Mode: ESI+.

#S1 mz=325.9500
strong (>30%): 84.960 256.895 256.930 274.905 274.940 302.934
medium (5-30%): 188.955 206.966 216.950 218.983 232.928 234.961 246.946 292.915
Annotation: Likely inorganic or metal-containing ion. RT = 0.6 min

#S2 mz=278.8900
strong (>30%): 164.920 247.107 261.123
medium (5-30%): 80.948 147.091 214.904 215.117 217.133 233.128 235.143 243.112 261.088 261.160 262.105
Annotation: Likely inorganic or metal-containing ion. This scan alone may not settle the call. RT = 0.6 min

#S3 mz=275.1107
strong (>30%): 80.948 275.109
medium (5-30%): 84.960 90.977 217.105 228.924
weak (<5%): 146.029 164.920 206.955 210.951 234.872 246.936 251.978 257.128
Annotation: Likely inorganic or metal-containing ion. RT = 0.7 min

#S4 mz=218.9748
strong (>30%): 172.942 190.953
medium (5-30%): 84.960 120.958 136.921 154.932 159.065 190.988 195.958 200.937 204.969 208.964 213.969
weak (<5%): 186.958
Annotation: Likely inorganic or metal-containing ion. RT = 0.8 min

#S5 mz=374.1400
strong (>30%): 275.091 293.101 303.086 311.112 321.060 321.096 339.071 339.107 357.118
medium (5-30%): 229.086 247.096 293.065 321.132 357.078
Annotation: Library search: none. Formula: undetermined. RT = 1.0 min

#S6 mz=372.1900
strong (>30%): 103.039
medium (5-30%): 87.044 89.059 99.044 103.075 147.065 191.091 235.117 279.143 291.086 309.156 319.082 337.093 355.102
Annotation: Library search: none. Formula: undetermined. Fragments with one fitting formula: 147.065 C6H11O4+, 103.075 C5H11O2+, 103.039 C4H7O3+, 99.044 C5H7O2+, 89.059 C4H9O2+, 87.044 C4H7O2+. RT = 1.0 min

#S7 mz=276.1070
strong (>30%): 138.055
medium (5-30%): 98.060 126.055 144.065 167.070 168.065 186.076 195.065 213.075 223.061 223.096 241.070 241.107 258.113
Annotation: Likely N-Acetylmuramic Acid, CC(=O)NC1C(O)OC(CO)C(O)C1OC(C)C(=O)O (C11H19NO8, [M+H-H2O]+). RT = 1.5 min.
Assigned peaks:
  241.070 C11H13O6+ (H2O + NH3 lost)
  223.061 C11H11O5+ (2 H2O + NH3 lost)
  213.075 C10H13O5+ (CH5NO2 lost)
  195.065 C10H11O4+ (CH7NO3 lost)
  186.076 C8H12NO4+ (C3H6O3 lost)
  168.065 C8H10NO3+
  167.070 C9H11O3+
  144.065 C6H10NO3+
  138.055 C7H8NO2+
  126.055 C6H8NO2+
  98.060 C5H8NO+
Candidates, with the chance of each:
  N-Acetylmuramic Acid, CC(=O)NC1C(O)OC(CO)C(O)C1OC(C)C(=O)O as [M+H-H2O]+ 0.72
  CC(O)=NC1C2OCC(O2)C(O)C1OC(C)C(=O)O as [M+H]+ 0.13
  something else 0.15

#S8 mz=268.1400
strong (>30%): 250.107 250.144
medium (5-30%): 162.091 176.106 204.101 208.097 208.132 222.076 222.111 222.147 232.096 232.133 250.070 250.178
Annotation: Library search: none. Formula: undetermined. Fragments with one fitting formula: 162.091 C10H12NO+. RT = 1.8 min

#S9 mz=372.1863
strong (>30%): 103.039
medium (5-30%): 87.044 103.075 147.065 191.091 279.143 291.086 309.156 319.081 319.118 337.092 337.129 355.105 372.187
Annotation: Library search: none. Ranked ion formulas (unconfirmed): C14H30NO10+, score 0.32. Fragments with one fitting formula: 147.065 C6H11O4+, 103.075 C5H11O2+, 103.039 C4H7O3+, 87.044 C4H7O2+. RT = 2.2 min

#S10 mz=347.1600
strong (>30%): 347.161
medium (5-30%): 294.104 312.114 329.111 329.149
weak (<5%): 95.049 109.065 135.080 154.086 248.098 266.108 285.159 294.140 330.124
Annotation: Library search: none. Formula: undetermined. Losses from the precursor: H2O to 329.149. Fragments with one fitting formula: 154.086 C8H12NO2+, 109.065 C7H9O+, 95.049 C6H7O+. RT = 2.8 min

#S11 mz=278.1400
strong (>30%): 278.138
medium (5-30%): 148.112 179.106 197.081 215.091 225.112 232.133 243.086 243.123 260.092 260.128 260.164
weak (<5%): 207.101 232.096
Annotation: Likely formula C15H19NO4 ([M+H]+, ion C15H20NO4+). RT = 3.2 min.
Assigned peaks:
  278.138 C15H20NO4+ precursor
  260.128 C15H18NO3+ (H2O lost)
  232.133 C14H18NO2+ (CH2O2 lost)
  232.096 C13H14NO3+ (C2H6O lost)
  225.112 C12H17O4+ (C3H3N lost)
  207.101 C12H15O3+ (C3H5NO lost)
  197.081 C10H13O4+ (C5H7N lost)
  179.106 C11H15O2+ (C4H5NO2 lost)
  148.112 C10H14N+

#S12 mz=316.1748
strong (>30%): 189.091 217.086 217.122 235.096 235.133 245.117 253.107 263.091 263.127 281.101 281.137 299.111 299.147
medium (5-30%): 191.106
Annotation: Composition C15H26NO6+; not identified further. RT = 3.5 min.
Assigned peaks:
  299.147 C15H23O6+ (NH3 lost)
  281.137 C15H21O5+ (H2O + NH3 lost)
  263.127 C15H19O4+ (2 H2O + NH3 lost)
  253.107 C13H17O5+ (C2H9NO lost)
  245.117 C15H17O3+ (H9NO3 lost)
  235.133 C14H19O3+ (CH7NO3 lost)
  235.096 C13H15O4+ (C2H11NO2 lost)
  217.122 C14H17O2+ (CH9NO4 lost)
  217.086 C13H13O3+ (C2H13NO3 lost)
  191.106 C12H15O2+
  189.091 C12H13O2+

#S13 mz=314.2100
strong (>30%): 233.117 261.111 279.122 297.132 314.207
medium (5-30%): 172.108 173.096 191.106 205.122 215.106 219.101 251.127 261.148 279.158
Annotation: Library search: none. Formula: undetermined. RT = 4.5 min

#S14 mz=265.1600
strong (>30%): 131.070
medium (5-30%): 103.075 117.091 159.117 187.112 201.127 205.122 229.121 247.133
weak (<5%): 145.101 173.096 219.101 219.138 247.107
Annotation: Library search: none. Formula: undetermined. RT = 4.5 min

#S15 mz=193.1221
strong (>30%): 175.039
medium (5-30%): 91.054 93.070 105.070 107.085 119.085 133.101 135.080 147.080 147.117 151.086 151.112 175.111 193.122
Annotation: Composition C12H17O2+; not identified further. RT = 4.6 min

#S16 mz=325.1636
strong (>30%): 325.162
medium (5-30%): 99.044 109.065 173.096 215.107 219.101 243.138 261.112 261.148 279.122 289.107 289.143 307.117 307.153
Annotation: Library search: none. Formula: undetermined. Losses from the precursor: H2O to 307.153, 2 H2O to 289.143, C2H6O to 279.122, CH2O2 + H2O to 261.148. Fragments with one fitting formula: 109.065 C7H9O+, 99.044 C5H7O2+. RT = 4.7 min

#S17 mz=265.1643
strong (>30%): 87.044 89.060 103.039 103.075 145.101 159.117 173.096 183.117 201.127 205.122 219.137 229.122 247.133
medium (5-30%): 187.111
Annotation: Likely formula C12H24O6 ([M+H]+, ion C12H25O6+). RT = 5.8 min.
Assigned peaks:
  103.075 C5H11O2+
  103.039 C4H7O3+
  89.060 C4H9O2+
  87.044 C4H7O2+

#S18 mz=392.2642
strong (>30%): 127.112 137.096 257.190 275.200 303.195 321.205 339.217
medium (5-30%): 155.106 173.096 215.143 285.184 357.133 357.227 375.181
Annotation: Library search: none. Ranked ion formulas (unconfirmed): C19H38NO7+, score 0.59. The first would be C19H34O7 as [M+NH4]+. Assuming C19H38NO7+: peaks explained: 357.227 C19H33O6+, 339.217 C19H31O5+, 321.205 C19H29O4+, 303.195 C19H27O3+, 275.200 C18H27O2+, 257.190 C18H25O+, 215.143 C15H19O+, 173.096 C12H13O+, 155.106 C9H15O2+, 137.096 C9H13O+, 127.112 C8H15O+. Losses from the precursor: H2O + NH3 to 357.227. RT = 5.9 min

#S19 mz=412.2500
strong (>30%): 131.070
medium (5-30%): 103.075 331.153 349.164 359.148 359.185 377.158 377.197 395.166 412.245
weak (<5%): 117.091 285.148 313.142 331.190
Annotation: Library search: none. Formula: undetermined. Fragments with one fitting formula: 131.070 C6H11O3+, 103.075 C5H11O2+. RT = 6.4 min

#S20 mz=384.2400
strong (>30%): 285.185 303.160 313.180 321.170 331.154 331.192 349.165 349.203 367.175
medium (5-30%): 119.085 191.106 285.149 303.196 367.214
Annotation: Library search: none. Formula: undetermined. Losses from the precursor: NH3 to 367.214, H2O + NH3 to 349.203. Fragments with one fitting formula: 119.085 C9H11+. RT = 6.7 min

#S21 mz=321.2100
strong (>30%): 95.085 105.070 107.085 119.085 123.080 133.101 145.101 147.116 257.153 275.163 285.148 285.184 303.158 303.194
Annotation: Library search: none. Formula: undetermined. Fragments with one fitting formula: 147.116 C11H15+, 119.085 C9H11+, 107.085 C8H11+, 105.070 C8H9+, 95.085 C7H11+. RT = 7.2 min

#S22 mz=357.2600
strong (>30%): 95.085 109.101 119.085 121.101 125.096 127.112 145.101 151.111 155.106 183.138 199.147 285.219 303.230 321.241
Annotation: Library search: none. Formula: undetermined. Fragments with one fitting formula: 155.106 C9H15O2+, 151.111 C10H15O+, 127.112 C8H15O+, 125.096 C8H13O+, 119.085 C9H11+, 109.101 C8H13+, 95.085 C7H11+. RT = 7.7 min

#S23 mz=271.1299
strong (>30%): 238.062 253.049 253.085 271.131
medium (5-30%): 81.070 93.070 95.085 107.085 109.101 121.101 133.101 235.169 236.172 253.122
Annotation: Composition C15H20NaO3+; not identified further. This scan alone may not settle the call. RT = 8.1 min

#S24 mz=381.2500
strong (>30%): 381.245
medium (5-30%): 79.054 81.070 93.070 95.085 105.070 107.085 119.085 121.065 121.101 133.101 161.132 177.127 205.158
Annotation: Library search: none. Formula: undetermined. Fragments with one fitting formula: 161.132 C12H17+, 121.065 C8H9O+, 119.085 C9H11+, 107.085 C8H11+, 105.070 C8H9+, 95.085 C7H11+, 93.070 C7H9+, 81.070 C6H9+, 79.054 C6H7+. RT = 8.2 min

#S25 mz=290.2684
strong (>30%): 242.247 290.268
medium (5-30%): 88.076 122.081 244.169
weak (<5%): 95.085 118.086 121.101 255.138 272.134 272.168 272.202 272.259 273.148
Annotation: Tentative composition C16H36NO3+. RT = 9.0 min.
Assigned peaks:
  290.268 C16H36NO3+ precursor
  272.259 C16H34NO2+ (H2O lost)
  242.247 C15H32NO+ (CH4O2 lost)
  122.081 C4H12NO3+
  118.086 C5H12NO2+
  95.085 C7H11+
  88.076 C4H10NO+

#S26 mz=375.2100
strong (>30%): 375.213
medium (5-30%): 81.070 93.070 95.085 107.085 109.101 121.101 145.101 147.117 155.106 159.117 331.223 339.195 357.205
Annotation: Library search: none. Formula: undetermined. Fragments with one fitting formula: 155.106 C9H15O2+, 147.117 C11H15+, 109.101 C8H13+, 107.085 C8H11+, 95.085 C7H11+, 93.070 C7H9+, 81.070 C6H9+. RT = 9.3 min

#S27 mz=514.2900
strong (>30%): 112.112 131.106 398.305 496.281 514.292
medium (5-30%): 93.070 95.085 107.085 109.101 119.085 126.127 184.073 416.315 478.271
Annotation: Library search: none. Formula: undetermined. Fragments with one fitting formula: 131.106 C7H15O2+, 126.127 C8H16N+, 119.085 C9H11+, 112.112 C7H14N+, 109.101 C8H13+, 107.085 C8H11+, 95.085 C7H11+, 93.070 C7H9+. RT = 9.3 min

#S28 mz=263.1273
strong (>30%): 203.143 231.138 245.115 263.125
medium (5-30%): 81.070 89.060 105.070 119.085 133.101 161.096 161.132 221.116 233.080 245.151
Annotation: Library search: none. Formula: undetermined. Losses from the precursor: C2H2O to 221.116. Fragments with one fitting formula: 161.132 C12H17+, 119.085 C9H11+, 105.070 C8H9+, 89.060 C4H9O2+, 81.070 C6H9+. RT = 9.5 min

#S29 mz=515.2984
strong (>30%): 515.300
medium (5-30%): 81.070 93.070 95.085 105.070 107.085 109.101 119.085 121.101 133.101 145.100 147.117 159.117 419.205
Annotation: Tentative composition C30H43O7+. RT = 9.7 min.
Assigned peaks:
  515.300 C30H43O7+ precursor
  419.205 C23H31O7+ (C7H12 lost)
  147.117 C11H15+
  119.085 C9H11+
  109.101 C8H13+
  107.085 C8H11+
  105.070 C8H9+
  95.085 C7H11+
  93.070 C7H9+
  81.070 C6H9+
